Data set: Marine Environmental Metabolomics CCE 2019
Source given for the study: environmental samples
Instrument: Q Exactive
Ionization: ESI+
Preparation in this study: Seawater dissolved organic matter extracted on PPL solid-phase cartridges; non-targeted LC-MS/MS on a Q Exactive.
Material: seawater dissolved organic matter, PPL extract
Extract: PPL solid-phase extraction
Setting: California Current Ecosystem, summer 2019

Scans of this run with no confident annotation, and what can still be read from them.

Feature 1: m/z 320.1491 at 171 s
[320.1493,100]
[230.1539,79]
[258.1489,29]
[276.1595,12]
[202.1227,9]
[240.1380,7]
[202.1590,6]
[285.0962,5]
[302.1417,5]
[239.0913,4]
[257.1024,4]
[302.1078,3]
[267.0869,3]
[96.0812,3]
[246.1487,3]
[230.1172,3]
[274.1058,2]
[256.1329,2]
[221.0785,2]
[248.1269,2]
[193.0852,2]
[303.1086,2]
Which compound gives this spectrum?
Mass differences fit CO2 to 276.1595. Peaks explained: 276.1595 C16H22NO3+, 258.1489 C16H20NO2+, 230.1539 C15H20NO+, 202.1227 C13H16NO+. C17H22NO5+; most likely C17H21NO5 as [M+H]+. No structure assigned.

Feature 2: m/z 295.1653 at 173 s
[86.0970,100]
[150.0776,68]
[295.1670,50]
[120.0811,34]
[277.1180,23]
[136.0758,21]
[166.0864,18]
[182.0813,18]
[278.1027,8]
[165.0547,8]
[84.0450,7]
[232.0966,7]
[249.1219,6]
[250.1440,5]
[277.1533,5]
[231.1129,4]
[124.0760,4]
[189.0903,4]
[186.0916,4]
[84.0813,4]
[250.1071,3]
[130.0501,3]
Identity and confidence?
Fragment formulas: 136.0758 C8H10NO+, 120.0811 C8H10N+, 86.0970 C5H12N+. C15H23N2O4+; most likely C15H22N2O4 as [M+H]+. No structure assigned. Likely class: Carboxylic acids and derivatives.
Structure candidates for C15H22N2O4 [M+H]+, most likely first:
  H-Leu-Tyr-OH, CC(C)CC(N)C(=O)NC(Cc1ccc(O)cc1)C(=O)O 19%
  Ile-Tyr, CCC(C)C(N)C(=O)NC(Cc1ccc(O)cc1)C(=O)O 6%
  something else 75%

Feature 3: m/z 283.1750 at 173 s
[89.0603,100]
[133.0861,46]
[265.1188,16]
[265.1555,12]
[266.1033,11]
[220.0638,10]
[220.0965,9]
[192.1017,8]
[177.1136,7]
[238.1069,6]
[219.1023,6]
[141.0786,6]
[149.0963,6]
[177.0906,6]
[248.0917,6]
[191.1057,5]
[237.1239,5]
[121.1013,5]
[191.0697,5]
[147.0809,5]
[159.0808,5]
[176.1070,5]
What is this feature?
By mass alone: 89.0603 C4H9O2+. Commonly read as 89.0603 (polyethylene glycol unit), though other structures fit. Ranked ion formulas (unconfirmed): C12H27O7+ (score 0.41, explains 36%). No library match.

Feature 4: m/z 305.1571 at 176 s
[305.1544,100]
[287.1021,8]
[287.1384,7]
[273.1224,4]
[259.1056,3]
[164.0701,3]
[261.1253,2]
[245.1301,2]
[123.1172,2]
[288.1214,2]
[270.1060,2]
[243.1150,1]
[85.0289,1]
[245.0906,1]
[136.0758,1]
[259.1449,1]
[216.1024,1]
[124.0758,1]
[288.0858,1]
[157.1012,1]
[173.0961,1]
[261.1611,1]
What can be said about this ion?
By mass alone: 157.1012 C12H13+, 136.0758 C8H10NO+, 124.0758 C7H10NO+, 123.1172 C9H15+, 85.0289 C4H5O2+. Commonly read as 136.0758 (tyrosine immonium), though other structures fit. No formula scored well. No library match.

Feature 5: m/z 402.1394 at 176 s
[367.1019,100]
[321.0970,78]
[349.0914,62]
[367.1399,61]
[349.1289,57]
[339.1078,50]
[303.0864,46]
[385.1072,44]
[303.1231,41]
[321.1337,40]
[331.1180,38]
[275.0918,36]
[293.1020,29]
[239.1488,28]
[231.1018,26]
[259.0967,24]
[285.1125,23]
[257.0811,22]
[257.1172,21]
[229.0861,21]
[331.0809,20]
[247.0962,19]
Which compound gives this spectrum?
Fragments: 339.1078 C16H19O8+, 321.0970 C16H17O7+, 303.0864 C16H15O6+, 275.0918 C15H15O5+. C17H24NO10+; most likely C17H20O10 as [M+NH4]+. No structure assigned.

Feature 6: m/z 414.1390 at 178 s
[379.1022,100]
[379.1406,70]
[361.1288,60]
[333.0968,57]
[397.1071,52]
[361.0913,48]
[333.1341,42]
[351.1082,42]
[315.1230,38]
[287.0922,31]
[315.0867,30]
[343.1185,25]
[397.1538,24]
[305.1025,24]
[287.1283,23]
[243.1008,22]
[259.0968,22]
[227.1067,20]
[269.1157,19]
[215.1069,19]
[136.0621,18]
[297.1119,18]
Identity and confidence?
Mass differences fit H2O + NH3 to 379.1022. Main product ions: 351.1082 C17H19O8+, 333.0968 C17H17O7+. C18H24NO10+; most likely C18H20O10 as [M+NH4]+. No structure assigned.

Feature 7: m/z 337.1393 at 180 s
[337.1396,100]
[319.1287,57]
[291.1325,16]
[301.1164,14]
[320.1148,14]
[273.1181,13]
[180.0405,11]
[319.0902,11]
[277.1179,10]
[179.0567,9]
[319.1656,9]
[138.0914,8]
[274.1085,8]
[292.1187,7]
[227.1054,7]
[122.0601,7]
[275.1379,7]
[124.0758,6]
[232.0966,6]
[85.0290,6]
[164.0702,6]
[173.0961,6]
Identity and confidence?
Mass differences fit NH3 to 320.1148, H2O to 319.1287, CH3NO to 292.1187. Assigned ions: 320.1148 C16H18NO6+, 292.1187 C15H18NO5+, 274.1085 C15H16NO4+, 138.0914 C8H12NO+. Best ion formula, uncertain: C16H21N2O6+.

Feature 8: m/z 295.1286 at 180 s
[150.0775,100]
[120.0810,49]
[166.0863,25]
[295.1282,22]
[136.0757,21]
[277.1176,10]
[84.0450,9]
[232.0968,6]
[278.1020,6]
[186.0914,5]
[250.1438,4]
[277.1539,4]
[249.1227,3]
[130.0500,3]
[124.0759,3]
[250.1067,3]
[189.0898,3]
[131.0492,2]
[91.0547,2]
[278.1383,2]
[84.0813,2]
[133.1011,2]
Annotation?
Mass differences fit C5H7NO3 to 166.0863. Main product ions: 232.0968 C13H14NO3+, 166.0863 C9H12NO2+, 150.0775 C5H12NO4+, 136.0757 C8H10NO+, 120.0810 C8H10N+, 84.0450 C4H6NO+. Likely Glutamylphenylalanine, NC(CCC(=O)NC(Cc1ccccc1)C(=O)O)C(=O)O (C14H18N2O5, [M+H]+). Likely class: Carboxylic acids and derivatives.
Structure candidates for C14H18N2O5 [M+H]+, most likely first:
  Glutamylphenylalanine, NC(CCC(=O)NC(Cc1ccccc1)C(=O)O)C(=O)O 77%
  something else 23%

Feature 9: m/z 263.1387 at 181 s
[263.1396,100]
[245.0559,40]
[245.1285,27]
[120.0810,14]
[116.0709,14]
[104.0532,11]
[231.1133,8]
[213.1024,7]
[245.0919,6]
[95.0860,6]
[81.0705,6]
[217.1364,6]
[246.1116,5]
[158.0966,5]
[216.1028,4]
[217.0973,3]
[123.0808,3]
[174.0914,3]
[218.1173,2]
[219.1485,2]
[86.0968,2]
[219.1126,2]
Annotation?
Mass differences fit H2O to 245.1285, CH4O to 231.1133. Composition C14H19N2O3+; not identified further.

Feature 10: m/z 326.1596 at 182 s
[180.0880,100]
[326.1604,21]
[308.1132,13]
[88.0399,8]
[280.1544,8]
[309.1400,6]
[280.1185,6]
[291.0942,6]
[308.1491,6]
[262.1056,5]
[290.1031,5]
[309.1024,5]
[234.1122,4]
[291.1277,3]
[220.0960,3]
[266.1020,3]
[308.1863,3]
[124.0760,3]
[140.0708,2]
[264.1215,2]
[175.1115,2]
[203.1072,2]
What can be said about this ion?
Main product ions: 280.1544 C15H22NO4+, 280.1185 C14H18NO5+, 180.0880 C6H14NO5+, 88.0399 C3H6NO2+. C16H24NO6+; most likely C16H23NO6 as [M+H]+. No structure assigned.

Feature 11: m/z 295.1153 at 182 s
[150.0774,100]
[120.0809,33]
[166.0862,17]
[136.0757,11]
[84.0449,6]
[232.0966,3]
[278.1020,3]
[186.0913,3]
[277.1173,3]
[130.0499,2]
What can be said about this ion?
By mass alone: 150.0774 C6H8N5+, 136.0757 C8H10NO+, 120.0809 C8H10N+, 84.0449 C4H6NO+. Commonly read as 120.0809 (phenylalanine immonium), though other structures fit. No formula scored well. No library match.

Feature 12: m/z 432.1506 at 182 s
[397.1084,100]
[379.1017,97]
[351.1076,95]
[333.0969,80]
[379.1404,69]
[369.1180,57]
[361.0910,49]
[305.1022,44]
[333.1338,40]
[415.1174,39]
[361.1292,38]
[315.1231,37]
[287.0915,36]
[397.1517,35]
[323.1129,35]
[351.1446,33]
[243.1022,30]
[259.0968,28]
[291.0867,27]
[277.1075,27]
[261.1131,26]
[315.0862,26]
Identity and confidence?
Fragments: 369.1180 C17H21O9+, 351.1076 C17H19O8+, 333.0969 C17H17O7+, 323.1129 C16H19O7+, 305.1022 C16H17O6+, 287.0915 C16H15O5+. C18H26NO11+; most likely C18H22O11 as [M+NH4]+. No structure assigned.

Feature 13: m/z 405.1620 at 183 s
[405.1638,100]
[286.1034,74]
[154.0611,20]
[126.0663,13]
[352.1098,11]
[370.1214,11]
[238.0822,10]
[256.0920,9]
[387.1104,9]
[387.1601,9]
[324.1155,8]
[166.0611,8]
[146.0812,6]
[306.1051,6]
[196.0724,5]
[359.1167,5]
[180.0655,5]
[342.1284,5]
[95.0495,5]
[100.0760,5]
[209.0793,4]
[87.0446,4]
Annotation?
By mass alone: 166.0611 C7H8N3O2+, 154.0611 C6H8N3O2+, 146.0812 C6H12NO3+, 126.0663 C5H8N3O+, 95.0495 C6H7O+. Ranked ion formulas (unconfirmed): C15H25N4O9+ (score 0.16, explains 55%). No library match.

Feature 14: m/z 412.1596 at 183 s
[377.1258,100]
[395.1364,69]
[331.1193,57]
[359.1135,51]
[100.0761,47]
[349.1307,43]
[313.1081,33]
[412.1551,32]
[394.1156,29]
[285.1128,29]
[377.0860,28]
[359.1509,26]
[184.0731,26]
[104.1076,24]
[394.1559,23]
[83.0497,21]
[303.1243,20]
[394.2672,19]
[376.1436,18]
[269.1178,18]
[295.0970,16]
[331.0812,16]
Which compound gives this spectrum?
Assigned ions: 359.1135 C19H19O7+, 331.1193 C18H19O6+, 313.1081 C18H17O5+. Composition C19H26NO9+; not identified further.

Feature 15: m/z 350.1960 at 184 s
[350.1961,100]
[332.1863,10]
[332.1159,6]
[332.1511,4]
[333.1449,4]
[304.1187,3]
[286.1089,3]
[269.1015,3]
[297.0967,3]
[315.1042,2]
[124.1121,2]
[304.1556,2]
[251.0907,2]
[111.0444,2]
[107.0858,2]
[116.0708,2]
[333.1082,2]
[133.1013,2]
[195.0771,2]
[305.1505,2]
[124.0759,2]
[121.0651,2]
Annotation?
Mass differences fit H2O to 332.1863, C2H6O to 304.1556. Assigned ions: 332.1863 C19H26NO4+, 304.1556 C17H22NO4+, 124.1121 C8H14N+, 111.0444 C6H7O2+. Best ion formula, uncertain: C19H28NO5+.
